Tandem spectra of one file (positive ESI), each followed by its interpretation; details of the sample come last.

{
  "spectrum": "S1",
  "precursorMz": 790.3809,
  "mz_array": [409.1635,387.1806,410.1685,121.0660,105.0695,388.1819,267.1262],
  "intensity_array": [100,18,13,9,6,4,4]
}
Tentative composition C44H56NO12+. This ion alone may not settle the call. Confidence 0.63. It comes off at 214 s.
Peaks:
- 409.1635: C24H25O6+
- 387.1806: C22H27O6+
- 105.0695: C8H9+

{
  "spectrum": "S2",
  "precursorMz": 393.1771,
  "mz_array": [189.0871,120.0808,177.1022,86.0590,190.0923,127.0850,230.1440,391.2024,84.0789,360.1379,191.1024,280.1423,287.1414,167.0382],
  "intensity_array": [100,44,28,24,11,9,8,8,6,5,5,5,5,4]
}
Ion C18H25N4O6+, likely [M+H]+ of C18H24N4O6; structure open. Confidence 0.78. It comes off at 59 s.
Peaks:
- 280.1423: C17H18N3O+ (CH7NO5 lost)
- 191.1024: C7H15N2O4+
- 189.0871: C7H13N2O4+
- 177.1022: C10H13N2O+
- 120.0808: C8H10N+
- 86.0590: C4H8NO+

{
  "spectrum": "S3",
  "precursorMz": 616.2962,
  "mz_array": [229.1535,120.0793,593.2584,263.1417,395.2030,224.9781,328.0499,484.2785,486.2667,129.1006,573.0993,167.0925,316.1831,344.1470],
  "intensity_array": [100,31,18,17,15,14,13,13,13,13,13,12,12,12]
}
Tentative composition C30H42N5O9+. Confidence 0.54. It comes off at 169 s.
Peaks:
- 316.1831: C9H26N5O7+
- 263.1417: C19H19O+
- 229.1535: C11H21N2O3+
- 167.0925: C7H11N4O+

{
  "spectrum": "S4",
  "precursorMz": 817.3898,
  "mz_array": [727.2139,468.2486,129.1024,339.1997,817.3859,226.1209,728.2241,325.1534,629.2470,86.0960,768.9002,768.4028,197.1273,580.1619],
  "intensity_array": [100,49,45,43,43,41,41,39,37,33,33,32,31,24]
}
Low-mass fragments fit 86.0960 C5H12N+. Often a marker: 86.0960 (leucine or isoleucine immonium); isomers are possible. It comes off at 156 s.

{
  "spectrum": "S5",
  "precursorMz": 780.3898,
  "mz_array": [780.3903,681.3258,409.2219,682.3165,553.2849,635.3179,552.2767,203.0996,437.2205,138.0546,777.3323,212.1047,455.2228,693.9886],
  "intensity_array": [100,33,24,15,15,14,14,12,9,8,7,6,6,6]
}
Ion C37H55N7NaO10+, likely [M+Na]+ of C37H55N7O10; structure open. Likely class: Carboxylic acids and derivatives. This ion alone may not settle the call. Confidence 0.82. It comes off at 160 s.
Peaks:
- 780.3903: C37H55N7NaO10+ (precursor)
- 212.1047: C12H15NNaO+
- 203.0996: C6H16N2NaO4+
- 138.0546: C7H8NO2+

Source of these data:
Organism listed for the study: Homo sapiens
Acquired on: maXis
Study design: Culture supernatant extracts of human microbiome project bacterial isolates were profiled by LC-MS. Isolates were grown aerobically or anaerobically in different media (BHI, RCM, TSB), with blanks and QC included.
Sample metadata: medium: brain heart infusion broth; setting: aerobic; strain: Staphylococcus epidermidis NIHLM031; extract: SPE, 100% methanol elution; method: C18 reverse phase, positive ESI, maXis Impact HD; material: culture supernatant
Study: HMP cultures full set
